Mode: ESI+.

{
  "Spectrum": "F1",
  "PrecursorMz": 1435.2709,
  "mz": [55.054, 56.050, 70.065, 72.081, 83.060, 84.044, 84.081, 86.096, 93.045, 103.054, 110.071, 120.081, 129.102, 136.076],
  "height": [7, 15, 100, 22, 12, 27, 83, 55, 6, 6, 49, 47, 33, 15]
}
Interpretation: By mass alone: 136.076 C8H10NO+, 129.102 C6H13N2O+, 120.081 C8H10N+, 110.071 C5H8N3+, 103.054 C8H7+, 93.045 C5H5N2+, 86.096 C5H12N+, 84.081 C5H10N+, 84.044 C4H6NO+, 83.060 C4H7N2+, 72.081 C4H10N+, 70.065 C4H8N+, 56.050 C3H6N+, 55.054 C4H7+. Possible markers: 136.076 (tyrosine immonium), 120.081 (phenylalanine immonium), 110.071 (histidine immonium). No confident formula. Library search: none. Retention 309 s.

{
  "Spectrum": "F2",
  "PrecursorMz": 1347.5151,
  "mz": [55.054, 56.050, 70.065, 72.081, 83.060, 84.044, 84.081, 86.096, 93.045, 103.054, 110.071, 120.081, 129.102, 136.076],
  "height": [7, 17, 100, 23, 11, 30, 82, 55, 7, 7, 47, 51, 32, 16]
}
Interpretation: By mass alone: 136.076 C8H10NO+, 129.102 C6H13N2O+, 120.081 C8H10N+, 110.071 C5H8N3+, 103.054 C8H7+, 93.045 C5H5N2+, 86.096 C5H12N+, 84.081 C5H10N+, 84.044 C4H6NO+, 83.060 C4H7N2+, 72.081 C4H10N+, 70.065 C4H8N+, 56.050 C3H6N+, 55.054 C4H7+. Possible markers: 136.076 (tyrosine immonium), 120.081 (phenylalanine immonium), 110.071 (histidine immonium). No confident formula. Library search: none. Retention 311 s.

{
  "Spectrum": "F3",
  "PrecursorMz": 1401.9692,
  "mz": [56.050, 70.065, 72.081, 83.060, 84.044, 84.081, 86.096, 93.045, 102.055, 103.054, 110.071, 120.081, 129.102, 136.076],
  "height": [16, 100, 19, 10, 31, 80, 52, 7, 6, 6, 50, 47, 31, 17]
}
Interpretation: By mass alone: 136.076 C8H10NO+, 129.102 C6H13N2O+, 120.081 C8H10N+, 110.071 C5H8N3+, 103.054 C8H7+, 102.055 C4H8NO2+, 93.045 C5H5N2+, 86.096 C5H12N+, 84.081 C5H10N+, 84.044 C4H6NO+, 83.060 C4H7N2+, 72.081 C4H10N+, 70.065 C4H8N+, 56.050 C3H6N+. Possible markers: 136.076 (tyrosine immonium), 120.081 (phenylalanine immonium), 110.071 (histidine immonium). No confident formula. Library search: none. Retention 309 s.

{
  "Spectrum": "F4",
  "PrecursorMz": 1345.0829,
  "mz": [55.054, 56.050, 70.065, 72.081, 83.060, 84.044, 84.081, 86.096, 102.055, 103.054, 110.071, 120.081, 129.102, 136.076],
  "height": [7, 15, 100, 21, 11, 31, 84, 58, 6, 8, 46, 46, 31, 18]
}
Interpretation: By mass alone: 136.076 C8H10NO+, 129.102 C6H13N2O+, 120.081 C8H10N+, 110.071 C5H8N3+, 103.054 C8H7+, 102.055 C4H8NO2+, 86.096 C5H12N+, 84.081 C5H10N+, 84.044 C4H6NO+, 83.060 C4H7N2+, 72.081 C4H10N+, 70.065 C4H8N+, 56.050 C3H6N+, 55.054 C4H7+. Possible markers: 136.076 (tyrosine immonium), 120.081 (phenylalanine immonium), 110.071 (histidine immonium). No confident formula. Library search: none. Retention 310 s.

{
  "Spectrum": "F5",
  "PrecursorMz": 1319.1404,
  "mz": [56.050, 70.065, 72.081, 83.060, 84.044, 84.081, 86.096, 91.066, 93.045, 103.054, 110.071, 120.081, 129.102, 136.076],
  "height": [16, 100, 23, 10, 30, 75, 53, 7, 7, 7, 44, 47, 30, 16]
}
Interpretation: By mass alone: 136.076 C8H10NO+, 129.102 C6H13N2O+, 120.081 C8H10N+, 110.071 C5H8N3+, 103.054 C8H7+, 93.045 C5H5N2+, 86.096 C5H12N+, 84.081 C5H10N+, 84.044 C4H6NO+, 83.060 C4H7N2+, 72.081 C4H10N+, 70.065 C4H8N+, 56.050 C3H6N+. Possible markers: 136.076 (tyrosine immonium), 120.081 (phenylalanine immonium), 110.071 (histidine immonium). No confident formula. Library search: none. Retention 311 s.

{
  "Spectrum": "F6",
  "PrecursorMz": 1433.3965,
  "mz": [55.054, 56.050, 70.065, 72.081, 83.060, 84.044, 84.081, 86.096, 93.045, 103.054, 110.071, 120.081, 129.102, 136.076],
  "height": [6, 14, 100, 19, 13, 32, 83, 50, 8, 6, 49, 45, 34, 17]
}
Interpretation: By mass alone: 136.076 C8H10NO+, 129.102 C6H13N2O+, 120.081 C8H10N+, 110.071 C5H8N3+, 103.054 C8H7+, 93.045 C5H5N2+, 86.096 C5H12N+, 84.081 C5H10N+, 84.044 C4H6NO+, 83.060 C4H7N2+, 72.081 C4H10N+, 70.065 C4H8N+, 56.050 C3H6N+, 55.054 C4H7+. Possible markers: 136.076 (tyrosine immonium), 120.081 (phenylalanine immonium), 110.071 (histidine immonium). No confident formula. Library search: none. Retention 309 s.

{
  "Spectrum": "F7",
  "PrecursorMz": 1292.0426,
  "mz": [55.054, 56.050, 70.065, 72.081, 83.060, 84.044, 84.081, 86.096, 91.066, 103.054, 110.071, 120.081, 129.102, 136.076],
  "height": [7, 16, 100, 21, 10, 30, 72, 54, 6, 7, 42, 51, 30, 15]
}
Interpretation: By mass alone: 136.076 C8H10NO+, 129.102 C6H13N2O+, 120.081 C8H10N+, 110.071 C5H8N3+, 103.054 C8H7+, 86.096 C5H12N+, 84.081 C5H10N+, 84.044 C4H6NO+, 83.060 C4H7N2+, 72.081 C4H10N+, 70.065 C4H8N+, 56.050 C3H6N+, 55.054 C4H7+. Possible markers: 120.081 (phenylalanine immonium), 110.071 (histidine immonium), 86.096 (leucine or isoleucine immonium). No confident formula. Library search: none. Retention 308 s.

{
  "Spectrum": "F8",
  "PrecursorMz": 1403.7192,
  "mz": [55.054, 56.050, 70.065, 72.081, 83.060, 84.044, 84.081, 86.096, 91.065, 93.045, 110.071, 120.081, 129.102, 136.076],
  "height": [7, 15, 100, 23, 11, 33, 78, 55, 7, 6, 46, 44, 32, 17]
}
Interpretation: By mass alone: 136.076 C8H10NO+, 129.102 C6H13N2O+, 120.081 C8H10N+, 110.071 C5H8N3+, 93.045 C5H5N2+, 86.096 C5H12N+, 84.081 C5H10N+, 84.044 C4H6NO+, 83.060 C4H7N2+, 72.081 C4H10N+, 70.065 C4H8N+, 56.050 C3H6N+, 55.054 C4H7+. Possible markers: 136.076 (tyrosine immonium), 120.081 (phenylalanine immonium), 110.071 (histidine immonium). No confident formula. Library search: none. Retention 308 s.

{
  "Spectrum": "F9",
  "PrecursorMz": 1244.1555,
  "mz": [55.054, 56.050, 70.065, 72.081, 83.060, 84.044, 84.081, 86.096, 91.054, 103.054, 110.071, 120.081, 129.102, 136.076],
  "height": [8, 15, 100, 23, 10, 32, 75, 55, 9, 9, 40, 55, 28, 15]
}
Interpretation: By mass alone: 136.076 C8H10NO+, 129.102 C6H13N2O+, 120.081 C8H10N+, 110.071 C5H8N3+, 103.054 C8H7+, 91.054 C7H7+, 86.096 C5H12N+, 84.081 C5H10N+, 84.044 C4H6NO+, 83.060 C4H7N2+, 72.081 C4H10N+, 70.065 C4H8N+, 56.050 C3H6N+, 55.054 C4H7+. Possible markers: 136.076 (tyrosine immonium), 120.081 (phenylalanine immonium), 110.071 (histidine immonium). No confident formula. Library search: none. Retention 309 s.

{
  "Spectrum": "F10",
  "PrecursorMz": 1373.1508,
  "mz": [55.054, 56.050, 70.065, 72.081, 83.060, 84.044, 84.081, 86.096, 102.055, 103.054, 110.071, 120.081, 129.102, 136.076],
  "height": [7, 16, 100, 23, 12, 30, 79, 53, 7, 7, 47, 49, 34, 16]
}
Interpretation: By mass alone: 136.076 C8H10NO+, 129.102 C6H13N2O+, 120.081 C8H10N+, 110.071 C5H8N3+, 103.054 C8H7+, 102.055 C4H8NO2+, 86.096 C5H12N+, 84.081 C5H10N+, 84.044 C4H6NO+, 83.060 C4H7N2+, 72.081 C4H10N+, 70.065 C4H8N+, 56.050 C3H6N+, 55.054 C4H7+. Possible markers: 136.076 (tyrosine immonium), 120.081 (phenylalanine immonium), 110.071 (histidine immonium). No confident formula. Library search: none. Retention 311 s.

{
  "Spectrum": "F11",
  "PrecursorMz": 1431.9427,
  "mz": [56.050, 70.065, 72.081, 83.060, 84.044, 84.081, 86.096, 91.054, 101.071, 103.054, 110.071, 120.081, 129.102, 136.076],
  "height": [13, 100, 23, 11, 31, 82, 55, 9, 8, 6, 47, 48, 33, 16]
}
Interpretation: By mass alone: 136.076 C8H10NO+, 129.102 C6H13N2O+, 120.081 C8H10N+, 110.071 C5H8N3+, 103.054 C8H7+, 101.071 C4H9N2O+, 91.054 C7H7+, 86.096 C5H12N+, 84.081 C5H10N+, 84.044 C4H6NO+, 83.060 C4H7N2+, 72.081 C4H10N+, 70.065 C4H8N+, 56.050 C3H6N+. Possible markers: 136.076 (tyrosine immonium), 120.081 (phenylalanine immonium), 110.071 (histidine immonium). No confident formula. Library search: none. Retention 310 s.

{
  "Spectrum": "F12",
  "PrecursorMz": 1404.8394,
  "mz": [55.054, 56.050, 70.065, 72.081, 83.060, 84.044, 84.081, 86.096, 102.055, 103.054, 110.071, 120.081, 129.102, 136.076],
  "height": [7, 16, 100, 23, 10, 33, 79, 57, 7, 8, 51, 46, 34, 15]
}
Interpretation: By mass alone: 136.076 C8H10NO+, 129.102 C6H13N2O+, 120.081 C8H10N+, 110.071 C5H8N3+, 103.054 C8H7+, 102.055 C4H8NO2+, 86.096 C5H12N+, 84.081 C5H10N+, 84.044 C4H6NO+, 83.060 C4H7N2+, 72.081 C4H10N+, 70.065 C4H8N+, 56.050 C3H6N+, 55.054 C4H7+. Possible markers: 136.076 (tyrosine immonium), 120.081 (phenylalanine immonium), 110.071 (histidine immonium). No confident formula. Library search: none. Retention 310 s.

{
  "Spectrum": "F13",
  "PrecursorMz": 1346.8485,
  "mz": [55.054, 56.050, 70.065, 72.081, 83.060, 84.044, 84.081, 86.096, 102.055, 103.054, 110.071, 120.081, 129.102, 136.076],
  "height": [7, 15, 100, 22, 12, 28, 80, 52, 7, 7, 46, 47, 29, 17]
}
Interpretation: By mass alone: 136.076 C8H10NO+, 129.102 C6H13N2O+, 120.081 C8H10N+, 110.071 C5H8N3+, 103.054 C8H7+, 102.055 C4H8NO2+, 86.096 C5H12N+, 84.081 C5H10N+, 84.044 C4H6NO+, 83.060 C4H7N2+, 72.081 C4H10N+, 70.065 C4H8N+, 56.050 C3H6N+, 55.054 C4H7+. Possible markers: 136.076 (tyrosine immonium), 120.081 (phenylalanine immonium), 110.071 (histidine immonium). No confident formula. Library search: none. Retention 310 s.

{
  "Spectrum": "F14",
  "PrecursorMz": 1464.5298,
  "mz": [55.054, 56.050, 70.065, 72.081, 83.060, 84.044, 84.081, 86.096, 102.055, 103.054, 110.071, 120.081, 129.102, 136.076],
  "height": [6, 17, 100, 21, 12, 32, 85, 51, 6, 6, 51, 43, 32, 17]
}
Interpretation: By mass alone: 136.076 C8H10NO+, 129.102 C6H13N2O+, 120.081 C8H10N+, 110.071 C5H8N3+, 103.054 C8H7+, 102.055 C4H8NO2+, 86.096 C5H12N+, 84.081 C5H10N+, 84.044 C4H6NO+, 83.060 C4H7N2+, 72.081 C4H10N+, 70.065 C4H8N+, 56.050 C3H6N+, 55.054 C4H7+. Possible markers: 136.076 (tyrosine immonium), 120.081 (phenylalanine immonium), 110.071 (histidine immonium). No confident formula. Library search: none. Retention 311 s.

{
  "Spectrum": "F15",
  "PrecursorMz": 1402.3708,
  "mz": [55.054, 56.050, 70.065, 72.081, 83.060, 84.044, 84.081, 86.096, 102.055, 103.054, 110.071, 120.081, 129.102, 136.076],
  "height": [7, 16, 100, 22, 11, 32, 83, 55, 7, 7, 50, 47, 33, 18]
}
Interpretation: By mass alone: 136.076 C8H10NO+, 129.102 C6H13N2O+, 120.081 C8H10N+, 110.071 C5H8N3+, 103.054 C8H7+, 102.055 C4H8NO2+, 86.096 C5H12N+, 84.081 C5H10N+, 84.044 C4H6NO+, 83.060 C4H7N2+, 72.081 C4H10N+, 70.065 C4H8N+, 56.050 C3H6N+, 55.054 C4H7+. Possible markers: 136.076 (tyrosine immonium), 120.081 (phenylalanine immonium), 110.071 (histidine immonium). No confident formula. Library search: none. Retention 309 s.

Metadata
Sample origin: Mus musculus
Instrument: Q Exactive
Material: blood serum
Extract: 70% methanol
Title: BAAT knockout mouse metabolome
